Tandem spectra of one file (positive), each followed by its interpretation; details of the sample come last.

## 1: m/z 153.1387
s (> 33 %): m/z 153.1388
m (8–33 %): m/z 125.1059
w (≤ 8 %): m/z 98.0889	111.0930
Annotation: Ion formula C9H17N2+; adduct and structure open. This scan alone may not settle the call. Observed at 11.4 min.

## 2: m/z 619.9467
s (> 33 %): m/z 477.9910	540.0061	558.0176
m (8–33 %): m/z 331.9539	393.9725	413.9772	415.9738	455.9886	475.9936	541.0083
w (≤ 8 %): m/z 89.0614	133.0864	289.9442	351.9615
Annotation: Likely inorganic or metal-containing ion. (p = 0.80). Observed at 5.0 min.

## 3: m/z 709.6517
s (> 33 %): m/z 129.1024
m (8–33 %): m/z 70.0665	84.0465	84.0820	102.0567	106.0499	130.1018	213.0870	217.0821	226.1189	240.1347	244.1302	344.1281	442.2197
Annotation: Low-mass fragments fit 106.0499 C3H8NO3+, 84.0820 C5H10N+, 70.0665 C4H8N+. Commonly read as 84.0820 (lysine or pipecolate immonium), though other structures fit. No formula scored well. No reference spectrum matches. Observed at 3.0 min.

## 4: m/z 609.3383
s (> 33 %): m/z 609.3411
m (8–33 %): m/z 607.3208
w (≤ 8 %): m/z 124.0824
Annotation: Ion formula C34H50NaO8+; adduct and structure open. This ion alone may not settle the call. Observed at 7.0 min.

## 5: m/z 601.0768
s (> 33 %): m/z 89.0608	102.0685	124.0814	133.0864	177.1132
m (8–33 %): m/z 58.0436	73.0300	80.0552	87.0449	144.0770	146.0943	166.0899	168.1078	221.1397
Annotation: Low-mass fragments fit 89.0608 C4H9O2+, 87.0449 C4H7O2+. Commonly read as 89.0608 (polyethylene glycol unit), though other structures fit. No formula scored well. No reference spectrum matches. Observed at 4.9 min.

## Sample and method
Organism: Homo sapiens
Instrument: impact
Study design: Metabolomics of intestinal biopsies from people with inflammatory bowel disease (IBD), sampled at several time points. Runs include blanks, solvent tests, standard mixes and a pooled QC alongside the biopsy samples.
Clinical group: inflammatory bowel disease
Material: intestinal biopsy
Tags: IBD, Biopsy, GNPS, metabolomics
Accession: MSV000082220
